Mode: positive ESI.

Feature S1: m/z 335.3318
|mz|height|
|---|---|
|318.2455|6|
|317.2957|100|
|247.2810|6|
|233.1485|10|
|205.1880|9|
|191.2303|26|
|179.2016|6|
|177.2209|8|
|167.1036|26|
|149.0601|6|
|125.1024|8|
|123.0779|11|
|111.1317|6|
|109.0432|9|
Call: Composition C23H43O+; not identified further. This scan alone may not settle the call. Much of the strong signal is not assigned to this ion. Elutes at 2186 s.

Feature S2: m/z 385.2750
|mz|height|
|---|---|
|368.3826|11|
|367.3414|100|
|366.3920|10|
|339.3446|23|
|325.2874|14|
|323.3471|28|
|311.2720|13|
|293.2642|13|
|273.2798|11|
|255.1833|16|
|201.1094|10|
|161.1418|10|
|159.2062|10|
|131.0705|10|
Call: Tentative composition C25H37O3+. This scan alone may not settle the call. Much of the strong signal is not assigned to this ion. Elutes at 2165 s.

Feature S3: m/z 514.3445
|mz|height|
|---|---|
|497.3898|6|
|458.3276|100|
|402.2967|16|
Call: Tentative composition C31H49NO3P+. Another ion of the same compound would help confirm this. Elutes at 2194 s.

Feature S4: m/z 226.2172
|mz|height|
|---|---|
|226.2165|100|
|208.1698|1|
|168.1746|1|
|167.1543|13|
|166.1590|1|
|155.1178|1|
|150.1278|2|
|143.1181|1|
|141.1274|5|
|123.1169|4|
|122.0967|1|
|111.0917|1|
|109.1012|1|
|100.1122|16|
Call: Tentative composition C14H28NO+. This scan alone may not settle the call. Estimated probability 0.59. Elutes at 2183 s.
Peak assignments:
100.1122 C6H14N+
123.1169 C9H15+
141.1274 C9H17O+ (loss of C5H11N)
166.1590 C11H20N+ (loss of C3H8O)
168.1746 C11H22N+ (loss of C3H6O)
226.2165 C14H28NO+ precursor

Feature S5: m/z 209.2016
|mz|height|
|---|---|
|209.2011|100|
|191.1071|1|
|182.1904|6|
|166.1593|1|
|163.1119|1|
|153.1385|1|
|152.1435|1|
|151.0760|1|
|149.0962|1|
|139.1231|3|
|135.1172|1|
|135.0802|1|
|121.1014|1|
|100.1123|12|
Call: Ion C13H25N2+, likely [M+H]+ of C13H24N2; structure open. Estimated probability 0.81. Elutes at 2167 s.
Peak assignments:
100.1123 C6H14N+
121.1014 C9H13+ (loss of C4H12N2)
135.1172 C10H15+ (loss of C3H10N2)
139.1231 C8H15N2+ (loss of C5H10)
152.1435 C10H18N+ (loss of C3H7N)
153.1385 C9H17N2+ (loss of C4H8)
166.1593 C11H20N+ (loss of C2H5N)
182.1904 C12H24N+ (loss of HCN)
209.2011 C13H25N2+ precursor

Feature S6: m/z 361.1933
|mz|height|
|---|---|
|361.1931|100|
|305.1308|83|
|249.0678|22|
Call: Ion C21H30O3P+, likely [M+H]+ of C21H29O3P; structure open. Class: Benzene and substituted derivatives. Estimated probability 0.70. Elutes at 2198 s.
Peak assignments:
249.0678 C13H14O3P+
305.1308 C17H22O3P+ (loss of C4H8)
361.1931 C21H30O3P+ precursor
Possible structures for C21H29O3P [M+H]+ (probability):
CC(C)(C)c1ccc(OP(C)(=O)Oc2ccc(C(C)(C)C)cc2)cc1: 0.20
CC(C)(C)c1ccccc1OP(C)(=O)Oc1ccccc1C(C)(C)C (in silico): 0.04
not listed: 0.76

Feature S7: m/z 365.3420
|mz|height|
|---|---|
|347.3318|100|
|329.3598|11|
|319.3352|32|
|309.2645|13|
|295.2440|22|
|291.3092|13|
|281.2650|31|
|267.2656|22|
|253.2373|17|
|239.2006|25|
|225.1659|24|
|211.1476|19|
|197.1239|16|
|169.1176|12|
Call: Ion C24H45O2+, likely [M+H]+ of C24H44O2; structure open. Much of the strong signal is not assigned to this ion. Elutes at 2189 s.

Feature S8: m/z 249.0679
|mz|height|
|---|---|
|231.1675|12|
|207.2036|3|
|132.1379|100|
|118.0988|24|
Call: Small ions: 118.0988 C4H12N3O+. Elutes at 2215 s.

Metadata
Source: Homo sapiens
MS platform: LTQ Orbitrap Velos
This injection: method: lipidomics LC-MS/MS, HSST3 column, positive mode; time: 0 h; material: primary lung fibroblasts; treatment: mock infection (control)
Project: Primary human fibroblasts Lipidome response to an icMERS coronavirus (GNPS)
